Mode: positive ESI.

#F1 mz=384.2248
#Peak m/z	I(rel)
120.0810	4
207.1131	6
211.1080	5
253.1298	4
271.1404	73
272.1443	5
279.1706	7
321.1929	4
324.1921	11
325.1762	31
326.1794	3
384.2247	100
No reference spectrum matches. No formula scored well. Retention time: 2.7 min.

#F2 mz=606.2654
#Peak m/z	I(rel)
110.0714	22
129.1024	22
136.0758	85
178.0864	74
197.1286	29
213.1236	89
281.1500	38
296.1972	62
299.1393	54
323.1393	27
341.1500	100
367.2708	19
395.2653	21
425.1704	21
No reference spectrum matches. Formula candidates: C29H40N3O11+ (score 0.09, explains 93%). Low-mass fragments fit 110.0714 C5H8N3+. Often a marker: 110.0714 (histidine immonium); isomers are possible. Retention time: 2.7 min.

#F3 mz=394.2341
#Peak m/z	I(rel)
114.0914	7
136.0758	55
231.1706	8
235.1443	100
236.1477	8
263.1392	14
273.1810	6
[M+H]+ of C20H31N3O5; a weak lead is Tyr-Val-Ile, CCC(C)C(NC(=O)C(NC(=O)C(N)Cc1ccc(O)cc1)C(C)C)C(=O)O or something close to it. Retention time: 2.7 min.
Peak formulas, by exact mass: 114.0914 C6H12NO+; 231.1706 C11H23N2O3+; 235.1443 C13H19N2O2+; 263.1392 C14H19N2O3+; 273.1810 C13H25N2O4+
Possible structures for C20H31N3O5 [M+H]+ (probability): Tyr-Val-Leu, CC(C)CC(NC(=O)C(NC(=O)C(N)Cc1ccc(O)cc1)C(C)C)C(=O)O 0.11; Tyr-Val-Ile, CCC(C)C(NC(=O)C(NC(=O)C(N)Cc1ccc(O)cc1)C(C)C)C(=O)O 0.07; none of these 0.82

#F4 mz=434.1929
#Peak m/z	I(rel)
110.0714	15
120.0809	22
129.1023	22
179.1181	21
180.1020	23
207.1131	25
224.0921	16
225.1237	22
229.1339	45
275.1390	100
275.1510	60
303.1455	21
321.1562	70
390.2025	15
Best ion formula, uncertain: C21H28N3O7+. A better scan would help confirm this. Retention time: 2.7 min.
Peak formulas, by exact mass: 110.0714 C5H8N3+; 179.1181 C10H15N2O+; 180.1020 C10H14NO2+; 207.1131 C11H15N2O2+; 224.0921 C11H14NO4+; 225.1237 C11H17N2O3+; 229.1339 C14H17N2O+; 275.1390 C15H19N2O3+; 275.1510 C16H21NO3+•; 321.1562 C17H23NO5+•; 390.2025 C20H28N3O5+ (CO2 lost)

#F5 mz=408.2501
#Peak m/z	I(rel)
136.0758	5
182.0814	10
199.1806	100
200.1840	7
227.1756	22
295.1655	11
[M+H]+ of C21H33N3O5; a weak lead is Ile-Leu-Tyr, CCC(C)C(N)C(=O)NC(CC(C)C)C(=O)NC(Cc1ccc(O)cc1)C(=O)O or something close to it. Class: Polypeptides. Retention time: 2.7 min.
Peak formulas, by exact mass: 182.0814 C9H12NO3+; 199.1806 C11H23N2O+; 227.1756 C12H23N2O2+; 295.1655 C15H23N2O4+

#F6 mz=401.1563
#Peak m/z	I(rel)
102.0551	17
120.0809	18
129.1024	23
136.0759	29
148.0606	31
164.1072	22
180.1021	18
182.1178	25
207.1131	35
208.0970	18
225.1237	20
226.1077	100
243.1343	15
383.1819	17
Best ion formula, uncertain: C17H25N2O9+. Retention time: 2.7 min.
Peak formulas, by exact mass: 102.0551 C4H8NO2+; 148.0606 C5H10NO4+; 164.1072 C10H14NO+; 180.1021 C10H14NO2+; 182.1178 C10H16NO2+; 207.1131 C11H15N2O2+; 208.0970 C11H14NO3+; 225.1237 C11H17N2O3+; 226.1077 C11H16NO4+; 243.1343 C11H19N2O4+

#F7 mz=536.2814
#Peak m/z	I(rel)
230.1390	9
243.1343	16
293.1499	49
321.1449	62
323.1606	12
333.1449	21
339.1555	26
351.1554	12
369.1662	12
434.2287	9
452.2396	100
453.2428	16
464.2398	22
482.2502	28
Best ion formula, uncertain: C23H42N3O11+. A better scan would help confirm this. Retention time: 2.7 min.
Peak formulas, by exact mass: 230.1390 C11H20NO4+; 243.1343 C11H19N2O4+; 293.1499 C15H21N2O4+; 434.2287 C22H32N3O6+; 452.2396 C22H34N3O7+ (CH8O4 lost); 464.2398 C23H34N3O7+ (H8O4 lost); 482.2502 C23H36N3O8+ (3 H2O lost)

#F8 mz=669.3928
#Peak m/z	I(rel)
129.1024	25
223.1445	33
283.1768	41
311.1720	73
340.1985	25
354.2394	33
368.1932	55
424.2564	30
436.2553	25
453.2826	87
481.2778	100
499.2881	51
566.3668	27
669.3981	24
C30H53N8O9+; most likely C30H52N8O9 as [M+H]+. No structure assigned. Class: Polypeptides. Retention time: 2.7 min.
Peak formulas, by exact mass: 223.1445 C12H19N2O2+; 283.1768 C13H23N4O3+; 340.1985 C15H26N5O4+; 424.2564 C20H34N5O5+; 481.2778 C22H37N6O6+; 499.2881 C22H39N6O7+; 566.3668 C27H48N7O6+; 669.3981 C30H53N8O9+ precursor

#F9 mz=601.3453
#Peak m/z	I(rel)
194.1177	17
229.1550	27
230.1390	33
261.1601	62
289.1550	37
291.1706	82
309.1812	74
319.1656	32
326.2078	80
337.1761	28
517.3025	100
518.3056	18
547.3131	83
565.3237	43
C28H49N4O10+; most likely C28H48N4O10 as [M+H]+. No structure assigned. Retention time: 2.7 min.
Peak formulas, by exact mass: 194.1177 C11H16NO2+; 229.1550 C11H21N2O3+; 230.1390 C11H20NO4+; 261.1601 C15H21N2O2+; 289.1550 C16H21N2O3+; 291.1706 C16H23N2O3+; 309.1812 C16H25N2O4+; 319.1656 C17H23N2O4+; 326.2078 C16H28N3O4+; 337.1761 C17H25N2O5+; 547.3131 C28H43N4O7+ (3 H2O lost); 565.3237 C28H45N4O8+ (2 H2O lost)

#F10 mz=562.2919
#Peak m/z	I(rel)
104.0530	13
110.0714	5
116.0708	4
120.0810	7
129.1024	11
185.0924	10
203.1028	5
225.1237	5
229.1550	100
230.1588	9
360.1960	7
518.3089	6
C24H44N5O8S+; most likely C24H43N5O8S as [M+H]+. No structure assigned. Retention time: 2.7 min.
Peak formulas, by exact mass: 104.0530 C4H10NS+; 110.0714 C5H8N3+; 116.0708 C5H10NO2+; 185.0924 C8H13N2O3+; 203.1028 C8H15N2O4+; 225.1237 C11H17N2O3+; 229.1550 C11H21N2O3+; 360.1960 C16H30N3O4S+

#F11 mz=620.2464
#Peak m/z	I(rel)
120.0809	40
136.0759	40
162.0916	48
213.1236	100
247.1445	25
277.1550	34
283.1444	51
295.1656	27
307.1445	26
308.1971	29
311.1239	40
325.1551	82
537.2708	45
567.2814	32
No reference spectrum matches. No formula scored well. Retention time: 2.7 min.

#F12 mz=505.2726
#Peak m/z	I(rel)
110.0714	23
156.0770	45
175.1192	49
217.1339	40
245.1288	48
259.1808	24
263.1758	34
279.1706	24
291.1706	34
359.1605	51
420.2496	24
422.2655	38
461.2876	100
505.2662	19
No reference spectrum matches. No formula scored well. Low-mass fragments fit 156.0770 C6H10N3O2+, 110.0714 C5H8N3+. Often a marker: 110.0714 (histidine immonium); isomers are possible. Retention time: 2.7 min.

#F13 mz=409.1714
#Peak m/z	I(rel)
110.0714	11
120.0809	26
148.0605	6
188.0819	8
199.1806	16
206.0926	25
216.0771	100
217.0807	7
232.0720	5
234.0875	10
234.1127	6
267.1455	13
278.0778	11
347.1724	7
Best ion formula, uncertain: C18H25N4O7+. Another ion of the same compound would help confirm this. Retention time: 2.8 min.
Peak formulas, by exact mass: 110.0714 C5H8N3+; 148.0605 C5H10NO4+; 188.0819 C10H10N3O+; 206.0926 C10H12N3O2+; 216.0771 C11H10N3O2+; 232.0720 C11H10N3O3+; 234.0875 C11H12N3O3+; 234.1127 C13H16NO3+; 267.1455 C12H19N4O3+; 278.0778 C12H12N3O5+; 347.1724 C17H23N4O4+ (CH2O3 lost)

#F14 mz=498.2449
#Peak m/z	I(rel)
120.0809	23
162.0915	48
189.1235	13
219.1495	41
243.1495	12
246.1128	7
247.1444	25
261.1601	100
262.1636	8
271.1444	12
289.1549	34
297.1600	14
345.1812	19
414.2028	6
C23H36N3O9+; most likely C23H35N3O9 as [M+H]+. No structure assigned. Retention time: 2.8 min.
Peak formulas, by exact mass: 162.0915 C10H12NO+; 189.1235 C8H17N2O3+; 219.1495 C13H19N2O+; 243.1495 C15H19N2O+; 246.1128 C14H16NO3+; 247.1444 C14H19N2O2+; 261.1601 C15H21N2O2+; 271.1444 C16H19N2O2+; 289.1549 C16H21N2O3+; 345.1812 C19H25N2O4+; 414.2028 C22H28N3O5+ (CH8O4 lost)

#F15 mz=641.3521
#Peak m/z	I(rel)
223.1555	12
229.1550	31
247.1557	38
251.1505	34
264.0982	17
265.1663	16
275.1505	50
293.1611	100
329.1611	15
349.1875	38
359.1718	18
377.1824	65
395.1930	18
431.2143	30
C29H49N6O10+; most likely C29H48N6O10 as [M+H]+. No structure assigned. A better scan would help confirm this. Retention time: 2.8 min.
Peak formulas, by exact mass: 223.1555 C11H19N4O+; 229.1550 C11H21N2O3+; 247.1557 C13H19N4O+; 251.1505 C12H19N4O2+; 264.0982 C12H14N3O4+; 265.1663 C13H21N4O2+; 275.1505 C14H19N4O2+; 293.1611 C14H21N4O3+; 329.1611 C17H21N4O3+; 349.1875 C17H25N4O4+; 431.2143 C18H31N4O8+

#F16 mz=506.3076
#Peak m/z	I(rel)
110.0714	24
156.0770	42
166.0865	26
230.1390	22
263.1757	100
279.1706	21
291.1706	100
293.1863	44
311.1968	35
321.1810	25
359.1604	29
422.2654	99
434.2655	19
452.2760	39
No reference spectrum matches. No formula scored well. Mass differences fit 3 H2O to 452.2760. Low-mass fragments fit 156.0770 C6H10N3O2+, 110.0714 C5H8N3+. Often a marker: 110.0714 (histidine immonium); isomers are possible. Retention time: 2.8 min.

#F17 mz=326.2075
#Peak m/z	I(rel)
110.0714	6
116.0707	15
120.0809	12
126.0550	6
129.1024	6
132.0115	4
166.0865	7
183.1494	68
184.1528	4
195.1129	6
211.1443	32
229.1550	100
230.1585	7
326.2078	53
[M+H]+ of C16H27N3O4; a weak lead is Pro-Pro-Ile, CCC(C)C(NC(=O)C1CCCN1C(=O)C1CCCN1)C(=O)O or something close to it. Class: Polypeptides. Retention time: 2.8 min.
Peak formulas, by exact mass: 110.0714 C5H8N3+; 116.0707 C5H10NO2+; 126.0550 C6H8NO2+; 166.0865 C9H12NO2+; 183.1494 C10H19N2O+; 195.1129 C10H15N2O2+; 211.1443 C11H19N2O2+; 229.1550 C11H21N2O3+ (C5H7NO lost); 326.2078 C16H28N3O4+ precursor
Possible structures for C16H27N3O4 [M+H]+ (probability): Pro-Ile-Pro, CCC(C)C(NC(=O)C1CCCN1)C(=O)N1CCCC1C(=O)O 0.20; Pro-Pro-Ile, CCC(C)C(NC(=O)C1CCCN1C(=O)C1CCCN1)C(=O)O 0.11; Pro-Leu-Pro, CC(C)CC(NC(=O)C1CCCN1)C(=O)N1CCCC1C(=O)O 0.08; Pro-Pro-Leu, CC(C)CC(NC(=O)C1CCCN1C(=O)C1CCCN1)C(=O)O 0.05; none of these 0.56

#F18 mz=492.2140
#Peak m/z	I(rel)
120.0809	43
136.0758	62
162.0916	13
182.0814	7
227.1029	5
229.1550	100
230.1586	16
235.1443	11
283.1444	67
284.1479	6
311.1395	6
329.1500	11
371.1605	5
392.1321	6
[M+H]+ of C27H29N3O6; a weak lead is Tyr-Phe-Tyr, NC(Cc1ccc(O)cc1)C(=O)NC(Cc1ccccc1)C(=O)NC(Cc1ccc(O)cc1)C(=O)O or something close to it. Class: Polypeptides. Retention time: 2.8 min.
Peak formulas, by exact mass: 162.0916 C10H12NO+; 182.0814 C9H12NO3+; 227.1029 C10H15N2O4+; 229.1550 C11H21N2O3+; 235.1443 C13H19N2O2+; 283.1444 C17H19N2O2+; 311.1395 C18H19N2O3+; 329.1500 C18H21N2O4+; 371.1605 C20H23N2O5+
Possible structures for C27H29N3O6 [M+H]+ (probability): Tyr-Phe-Tyr, NC(Cc1ccc(O)cc1)C(=O)NC(Cc1ccccc1)C(=O)NC(Cc1ccc(O)cc1)C(=O)O 0.27; Phe-Tyr-Tyr, NC(Cc1ccccc1)C(=O)NC(Cc1ccc(O)cc1)C(=O)NC(Cc1ccc(O)cc1)C(=O)O 0.09; none of these 0.64

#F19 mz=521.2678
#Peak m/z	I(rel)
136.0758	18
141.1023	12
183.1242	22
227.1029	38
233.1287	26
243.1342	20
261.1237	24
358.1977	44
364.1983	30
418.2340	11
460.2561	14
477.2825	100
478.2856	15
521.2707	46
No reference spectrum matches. No formula scored well. Low-mass fragments fit 141.1023 C7H13N2O+. Retention time: 2.8 min.

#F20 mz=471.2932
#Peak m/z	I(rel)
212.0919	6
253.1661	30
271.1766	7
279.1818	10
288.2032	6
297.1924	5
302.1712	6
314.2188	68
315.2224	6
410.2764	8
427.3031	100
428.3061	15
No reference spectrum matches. No formula scored well. Mass differences fit CO2 to 427.3031. Retention time: 2.8 min.

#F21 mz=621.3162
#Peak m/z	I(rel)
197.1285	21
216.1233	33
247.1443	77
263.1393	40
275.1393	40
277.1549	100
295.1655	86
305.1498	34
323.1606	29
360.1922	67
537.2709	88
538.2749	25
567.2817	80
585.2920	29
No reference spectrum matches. No formula scored well. Retention time: 2.8 min.

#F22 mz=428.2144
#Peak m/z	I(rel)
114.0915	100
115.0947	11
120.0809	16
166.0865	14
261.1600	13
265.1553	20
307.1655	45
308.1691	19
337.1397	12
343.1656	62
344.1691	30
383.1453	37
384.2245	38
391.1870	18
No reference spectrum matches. No formula scored well. Mass differences fit CO2 to 384.2245. Low-mass fragments fit 114.0915 C6H12NO+. Retention time: 2.8 min.

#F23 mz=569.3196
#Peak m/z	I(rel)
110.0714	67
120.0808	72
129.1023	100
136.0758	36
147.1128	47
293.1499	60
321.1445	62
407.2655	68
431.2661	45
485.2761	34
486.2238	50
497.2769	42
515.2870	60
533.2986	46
C27H45N4O9+; most likely C27H44N4O9 as [M+H]+. No structure assigned. A better scan would help confirm this. Retention time: 2.8 min.
Peak formulas, by exact mass: 110.0714 C5H8N3+; 147.1128 C6H15N2O2+; 293.1499 C15H21N2O4+; 321.1445 C16H21N2O5+; 407.2655 C21H35N4O4+; 431.2661 C23H35N4O4+; 515.2870 C27H39N4O6+ (3 H2O lost); 533.2986 C27H41N4O7+ (2 H2O lost)

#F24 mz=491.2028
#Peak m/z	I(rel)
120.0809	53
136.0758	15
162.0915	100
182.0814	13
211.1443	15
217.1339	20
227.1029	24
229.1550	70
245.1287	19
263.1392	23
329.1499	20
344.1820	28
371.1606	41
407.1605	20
Best ion formula, uncertain: C24H31N2O9+. Retention time: 2.8 min.
Peak formulas, by exact mass: 162.0915 C10H12NO+; 182.0814 C9H12NO3+; 211.1443 C11H19N2O2+; 217.1339 C13H17N2O+; 227.1029 C10H15N2O4+; 229.1550 C11H21N2O3+; 245.1287 C14H17N2O2+; 263.1392 C14H19N2O3+; 329.1499 C18H21N2O4+; 371.1606 C20H23N2O5+; 407.1605 C23H23N2O5+ (CH8O4 lost)

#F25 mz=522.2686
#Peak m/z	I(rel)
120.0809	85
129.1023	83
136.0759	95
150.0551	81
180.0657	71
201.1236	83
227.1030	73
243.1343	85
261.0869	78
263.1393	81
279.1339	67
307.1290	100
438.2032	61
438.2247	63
Best ion formula, uncertain: C27H40NO9+. This spectrum alone may not be enough to confirm it. Retention time: 2.8 min.

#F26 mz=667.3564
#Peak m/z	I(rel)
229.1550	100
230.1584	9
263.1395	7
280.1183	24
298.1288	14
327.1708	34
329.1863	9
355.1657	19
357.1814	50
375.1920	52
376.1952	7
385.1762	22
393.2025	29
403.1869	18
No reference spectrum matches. No formula scored well. Retention time: 2.9 min.

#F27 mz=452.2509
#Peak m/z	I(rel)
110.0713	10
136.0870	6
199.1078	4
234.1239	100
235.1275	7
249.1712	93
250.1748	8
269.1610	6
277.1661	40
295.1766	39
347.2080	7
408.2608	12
Best ion formula, uncertain: C21H34N5O6+. Retention time: 2.9 min.
Peak formulas, by exact mass: 110.0713 C5H8N3+; 199.1078 C9H15N2O3+; 234.1239 C12H16N3O2+; 249.1712 C13H21N4O+; 269.1610 C12H21N4O3+; 277.1661 C14H21N4O2+; 295.1766 C14H23N4O3+; 347.2080 C18H27N4O3+; 408.2608 C20H34N5O4+ (CO2 lost)

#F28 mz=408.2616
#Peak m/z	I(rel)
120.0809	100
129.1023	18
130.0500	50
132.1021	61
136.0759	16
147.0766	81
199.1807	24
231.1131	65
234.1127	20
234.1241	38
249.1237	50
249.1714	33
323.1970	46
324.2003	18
C20H34N5O4+; most likely C20H33N5O4 as [M+H]+. No structure assigned. A better scan would help confirm this. Retention time: 2.9 min.
Peak formulas, by exact mass: 130.0500 C5H8NO3+; 132.1021 C6H14NO2+; 147.0766 C5H11N2O3+; 199.1807 C11H23N2O+; 231.1131 C13H15N2O2+; 234.1127 C13H16NO3+; 234.1241 C12H16N3O2+; 249.1237 C13H17N2O3+; 249.1714 C13H21N4O+; 323.1970 C17H27N2O4+ (C3H7N3 lost)

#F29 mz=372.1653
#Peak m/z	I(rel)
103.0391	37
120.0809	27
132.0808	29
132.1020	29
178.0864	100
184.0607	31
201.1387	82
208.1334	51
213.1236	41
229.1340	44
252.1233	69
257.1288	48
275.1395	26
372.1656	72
C17H26NO8+; most likely C17H25NO8 as [M+H]+. No structure assigned. A better scan would help confirm this. Retention time: 2.9 min.
Peak formulas, by exact mass: 103.0391 C4H7O3+; 132.0808 C9H10N+; 132.1020 C6H14NO2+; 178.0864 C10H12NO2+; 184.0607 C8H10NO4+; 208.1334 C12H18NO2+; 252.1233 C13H18NO4+; 372.1656 C17H26NO8+ precursor

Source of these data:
Organism or sample type: Filimonas sp. YR581
Mass spectrometer: Q Exactive
Study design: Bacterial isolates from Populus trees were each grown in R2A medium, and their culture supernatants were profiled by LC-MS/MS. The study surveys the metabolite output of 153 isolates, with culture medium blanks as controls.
Material: culture supernatant
Medium: R2A
Method: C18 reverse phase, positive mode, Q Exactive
Strain: Filimonas sp. YR581
Extract: methanol-water (1:1)
Project: Populus trees 153 microbial isolates
Keywords: Populus tree, Plant-microbiome
